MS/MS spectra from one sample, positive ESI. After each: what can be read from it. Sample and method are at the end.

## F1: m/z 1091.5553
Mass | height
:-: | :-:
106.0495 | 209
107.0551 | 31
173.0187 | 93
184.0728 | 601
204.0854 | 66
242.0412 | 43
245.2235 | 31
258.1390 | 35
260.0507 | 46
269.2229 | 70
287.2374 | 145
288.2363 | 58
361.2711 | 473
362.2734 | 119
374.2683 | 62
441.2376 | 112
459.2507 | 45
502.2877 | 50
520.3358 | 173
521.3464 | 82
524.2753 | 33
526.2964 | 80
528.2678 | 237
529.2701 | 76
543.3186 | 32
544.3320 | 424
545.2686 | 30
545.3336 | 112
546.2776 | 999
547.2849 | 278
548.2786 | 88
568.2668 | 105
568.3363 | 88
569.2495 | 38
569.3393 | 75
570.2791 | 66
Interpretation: Best ion formula, uncertain: C52H89N2O18P2+. Another ion of the same compound would help confirm this. Some main peaks are unassigned, so the spectrum may be mixed. Observed at 6.4 min.

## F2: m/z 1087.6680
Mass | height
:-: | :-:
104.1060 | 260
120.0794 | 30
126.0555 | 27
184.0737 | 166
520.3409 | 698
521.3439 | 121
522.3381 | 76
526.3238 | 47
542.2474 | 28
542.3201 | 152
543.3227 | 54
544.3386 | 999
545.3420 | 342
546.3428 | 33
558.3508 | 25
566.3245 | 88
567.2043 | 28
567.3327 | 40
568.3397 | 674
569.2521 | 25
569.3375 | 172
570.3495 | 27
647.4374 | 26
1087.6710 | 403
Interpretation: Best ion formula, uncertain: C56H101N2O14P2+. Another ion of the same compound would help confirm this. Some main peaks are unassigned, so the spectrum may be mixed. Observed at 6.5 min.

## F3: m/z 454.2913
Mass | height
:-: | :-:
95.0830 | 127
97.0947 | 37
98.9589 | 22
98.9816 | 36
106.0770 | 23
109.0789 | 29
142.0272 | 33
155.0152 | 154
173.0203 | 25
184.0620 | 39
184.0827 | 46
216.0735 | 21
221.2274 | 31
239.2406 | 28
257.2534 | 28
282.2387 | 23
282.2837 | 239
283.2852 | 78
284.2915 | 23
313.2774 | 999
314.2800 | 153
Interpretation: The ion is C21H45NO7P+. This scan alone may not settle the call. Some main peaks are unassigned, so the spectrum may be mixed. Observed at 6.6 min.

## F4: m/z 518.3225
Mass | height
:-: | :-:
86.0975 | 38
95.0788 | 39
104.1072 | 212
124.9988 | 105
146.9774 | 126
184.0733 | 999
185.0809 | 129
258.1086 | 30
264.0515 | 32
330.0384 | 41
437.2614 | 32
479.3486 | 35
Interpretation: Ion C26H49NO7P+, likely [M+H]+ of C26H48NO7P; structure open. Class: Glycerophospholipids. Observed at 6.8 min.
Peaks:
  104.1072: C5H14NO+
  124.9988: C2H6O4P+
  185.0809: C9H13O4+

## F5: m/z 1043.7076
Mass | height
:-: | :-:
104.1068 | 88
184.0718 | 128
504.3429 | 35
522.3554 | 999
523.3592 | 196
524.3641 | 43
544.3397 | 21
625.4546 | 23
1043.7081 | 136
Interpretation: The ion is C52H105N2O14P2+. Some main peaks are unassigned, so the spectrum may be mixed. Observed at 6.8 min.

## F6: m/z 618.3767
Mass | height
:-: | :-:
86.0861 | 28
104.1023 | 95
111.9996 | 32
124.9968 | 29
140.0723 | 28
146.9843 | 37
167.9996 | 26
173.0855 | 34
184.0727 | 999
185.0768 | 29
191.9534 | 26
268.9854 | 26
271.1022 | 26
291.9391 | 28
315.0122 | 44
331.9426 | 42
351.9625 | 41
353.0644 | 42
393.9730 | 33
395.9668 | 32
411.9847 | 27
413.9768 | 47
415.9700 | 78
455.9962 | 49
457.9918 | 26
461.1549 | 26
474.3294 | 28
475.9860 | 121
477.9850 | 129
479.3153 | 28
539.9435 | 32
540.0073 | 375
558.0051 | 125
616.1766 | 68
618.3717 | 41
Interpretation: Best ion formula, uncertain: C31H57NO9P+. Class: Glycerophospholipids. Observed at 6.8 min.

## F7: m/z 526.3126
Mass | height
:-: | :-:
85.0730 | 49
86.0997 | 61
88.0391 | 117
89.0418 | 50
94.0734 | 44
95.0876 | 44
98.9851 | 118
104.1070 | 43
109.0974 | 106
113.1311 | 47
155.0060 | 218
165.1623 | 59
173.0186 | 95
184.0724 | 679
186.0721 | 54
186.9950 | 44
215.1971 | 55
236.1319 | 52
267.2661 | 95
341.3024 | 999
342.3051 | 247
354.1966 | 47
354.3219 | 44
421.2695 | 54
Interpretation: Tentatively the lipid LPS 18:0 (C24H48NO9P, [M+H]+). Observed at 7.2 min.
Peaks:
  88.0391: C3H6NO2+
  98.9851: H4O4P+
  104.1070: C5H14NO+
  113.1311: C8H17+
  165.1623: C12H21+
  267.2661: C18H35O+
  341.3024: C21H41O3+
  421.2695: C21H42O6P+

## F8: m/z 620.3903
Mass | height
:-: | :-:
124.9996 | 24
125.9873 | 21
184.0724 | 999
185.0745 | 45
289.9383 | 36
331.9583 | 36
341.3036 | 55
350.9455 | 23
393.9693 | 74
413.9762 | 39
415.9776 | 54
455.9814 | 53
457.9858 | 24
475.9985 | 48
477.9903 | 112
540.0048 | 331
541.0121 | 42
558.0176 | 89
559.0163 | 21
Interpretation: Best ion formula, uncertain: C31H59NO9P+. Observed at 7.2 min.
Peaks:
  341.3036: C21H41O3+

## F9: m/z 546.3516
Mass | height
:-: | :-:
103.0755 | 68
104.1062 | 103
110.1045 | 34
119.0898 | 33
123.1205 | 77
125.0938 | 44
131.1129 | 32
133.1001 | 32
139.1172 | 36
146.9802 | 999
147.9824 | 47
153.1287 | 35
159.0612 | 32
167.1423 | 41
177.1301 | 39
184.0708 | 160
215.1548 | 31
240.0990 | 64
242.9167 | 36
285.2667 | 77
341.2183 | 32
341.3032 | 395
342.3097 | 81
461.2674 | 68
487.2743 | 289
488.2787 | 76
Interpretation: Likely the lipid LPC 18:0 (C26H54NO7P, [M+Na]+). Observed at 7.2 min.
Peaks:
  103.0755: C5H11O2+
  104.1062: C5H14NO+
  125.0938: C6H14NaO+
  146.9802: C2H5NaO4P+
  167.1423: C11H19O+
  341.3032: C21H41O3+
  487.2743: C23H45NaO7P+ (loss of C3H9N)

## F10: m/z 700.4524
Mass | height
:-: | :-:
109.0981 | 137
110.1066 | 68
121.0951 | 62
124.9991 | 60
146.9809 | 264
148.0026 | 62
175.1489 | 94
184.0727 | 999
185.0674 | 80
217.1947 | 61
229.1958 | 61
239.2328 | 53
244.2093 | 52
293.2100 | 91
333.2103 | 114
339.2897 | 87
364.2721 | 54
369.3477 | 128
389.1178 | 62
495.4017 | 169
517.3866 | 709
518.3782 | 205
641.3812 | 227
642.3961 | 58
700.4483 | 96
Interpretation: Tentatively the lipid PS 31:2 (C37H68NO10P, [M+H-H2O]+). Observed at 8.7 min.
Peaks:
  124.9991: C2H6O4P+
  175.1489: C13H19+
  217.1947: C16H25+
  229.1958: C17H25+
  293.2100: C18H29O3+
  339.2897: C21H39O3+
  369.3477: C27H45+
  495.4017: C30H55O5+
  517.3866: C32H53O5+
  518.3782: C31H53NO3P+
  641.3812: C34H58O9P+ (loss of C3H9N)
  700.4483: precursor

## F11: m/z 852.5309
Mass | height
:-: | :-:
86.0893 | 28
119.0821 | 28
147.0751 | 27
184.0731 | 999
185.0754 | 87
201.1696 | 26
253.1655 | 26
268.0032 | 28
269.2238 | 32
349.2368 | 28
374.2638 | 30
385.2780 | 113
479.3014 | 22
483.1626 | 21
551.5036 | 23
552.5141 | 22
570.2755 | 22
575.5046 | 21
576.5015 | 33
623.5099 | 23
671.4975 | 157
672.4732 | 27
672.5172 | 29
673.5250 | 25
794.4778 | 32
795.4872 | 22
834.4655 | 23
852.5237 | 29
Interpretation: Best ion formula, uncertain: C46H79NO11P+. This scan alone may not settle the call. Observed at 9.0 min.

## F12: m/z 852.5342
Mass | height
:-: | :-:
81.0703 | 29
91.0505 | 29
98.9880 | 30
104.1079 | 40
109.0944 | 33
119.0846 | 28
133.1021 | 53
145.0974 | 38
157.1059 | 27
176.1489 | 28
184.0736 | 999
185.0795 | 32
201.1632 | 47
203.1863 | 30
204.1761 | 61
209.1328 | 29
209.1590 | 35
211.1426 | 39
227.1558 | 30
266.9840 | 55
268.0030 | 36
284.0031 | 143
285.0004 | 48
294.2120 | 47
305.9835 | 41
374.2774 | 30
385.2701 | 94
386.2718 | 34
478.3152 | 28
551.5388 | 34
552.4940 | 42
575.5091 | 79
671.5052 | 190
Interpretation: Likely the lipid PC 38:7;O3 (C46H78NO11P, [M+H]+). Observed at 9.3 min.
Peaks:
  104.1079: C5H14NO+
  133.1021: C10H13+
  201.1632: C15H21+
  552.4940: C34H66NO4+

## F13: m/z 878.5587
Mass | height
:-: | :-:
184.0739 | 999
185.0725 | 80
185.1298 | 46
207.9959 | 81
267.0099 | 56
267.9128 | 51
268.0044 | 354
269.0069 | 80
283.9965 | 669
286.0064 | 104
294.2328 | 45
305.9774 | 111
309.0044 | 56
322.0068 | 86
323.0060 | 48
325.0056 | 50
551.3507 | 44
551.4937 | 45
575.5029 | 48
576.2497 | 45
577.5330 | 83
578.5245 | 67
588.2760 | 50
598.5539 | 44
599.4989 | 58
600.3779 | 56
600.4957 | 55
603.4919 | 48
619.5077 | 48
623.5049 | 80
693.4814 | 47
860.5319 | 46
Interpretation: Best ion formula, uncertain: C46H82NNaO11P+. Another ion of the same compound would help confirm this. Observed at 9.6 min.
Peaks:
  576.2497: C24H44NNaO11P+
  860.5319: C46H80NNaO10P+ (loss of H2O)

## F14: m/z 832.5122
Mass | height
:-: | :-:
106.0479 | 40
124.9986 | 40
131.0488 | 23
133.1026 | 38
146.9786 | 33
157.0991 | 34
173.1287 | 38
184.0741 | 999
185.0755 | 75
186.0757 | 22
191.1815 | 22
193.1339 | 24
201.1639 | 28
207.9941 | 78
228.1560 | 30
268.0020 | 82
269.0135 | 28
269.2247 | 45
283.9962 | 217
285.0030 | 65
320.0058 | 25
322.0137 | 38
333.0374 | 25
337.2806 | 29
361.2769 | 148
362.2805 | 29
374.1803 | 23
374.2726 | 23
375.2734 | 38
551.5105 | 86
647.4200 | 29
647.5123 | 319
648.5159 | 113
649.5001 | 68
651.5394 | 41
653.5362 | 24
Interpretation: Ion C46H75NO10P+, likely [M+H]+ of C46H74NO10P; structure open. Class: Glycerophospholipids. Observed at 9.8 min.
Peaks:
  124.9986: C2H6O4P+
  268.0020: C10H7NO6P+
  269.2247: C20H29+
  283.9962: C10H7NO7P+
  649.5001: C39H69O7+

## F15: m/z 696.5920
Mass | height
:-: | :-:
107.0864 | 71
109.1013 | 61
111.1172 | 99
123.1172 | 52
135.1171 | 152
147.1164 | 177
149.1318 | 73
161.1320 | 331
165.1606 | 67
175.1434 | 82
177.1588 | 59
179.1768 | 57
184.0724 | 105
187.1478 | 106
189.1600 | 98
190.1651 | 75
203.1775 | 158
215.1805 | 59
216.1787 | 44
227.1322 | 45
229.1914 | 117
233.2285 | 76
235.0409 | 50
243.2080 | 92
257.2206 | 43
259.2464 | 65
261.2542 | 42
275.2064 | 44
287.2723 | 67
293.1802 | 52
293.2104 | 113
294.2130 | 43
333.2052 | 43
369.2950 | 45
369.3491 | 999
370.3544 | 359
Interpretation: Best ion formula, uncertain: C45H78NO4+. Observed at 9.8 min.
Peaks:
  107.0864: C8H11+
  109.1013: C8H13+
  111.1172: C8H15+
  123.1172: C9H15+
  135.1171: C10H15+
  147.1164: C11H15+
  149.1318: C11H17+
  161.1320: C12H17+
  187.1478: C14H19+
  203.1775: C15H23+
  215.1805: C16H23+
  287.2723: C21H35+
  293.2104: C18H29O3+
  333.2052: C20H29O4+
  369.3491: C27H45+

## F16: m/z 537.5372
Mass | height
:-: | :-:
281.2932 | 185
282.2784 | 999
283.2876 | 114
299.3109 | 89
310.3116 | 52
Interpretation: Likely N-[2-(hexadecanoylamino)ethyl]hexadecanamide, CCCCCCCCCCCCCCCC(=O)NCCNC(=O)CCCCCCCCCCCCCCC or a close isomer (C34H68N2O2, [M+H]+). Class: Fatty Acyls. Observed at 10.1 min.
Ranked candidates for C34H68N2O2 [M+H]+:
  N-[2-(hexadecanoylamino)ethyl]hexadecanamide, CCCCCCCCCCCCCCCC(=O)NCCNC(=O)CCCCCCCCCCCCCCC (0.72)
  other (0.28)
Peaks:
  281.2932: C18H37N2+
  282.2784: C18H36NO+
  310.3116: C20H40NO+

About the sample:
Sample origin: Mus musculus
Mass spectrometer: maXis
Study design: Blood samples from antibiotic-treated mice were profiled by mass spectrometry.
Run details: material: blood; method: maXis qTOF
Study: Antibiotic Mice blood 2.11.19
Accession: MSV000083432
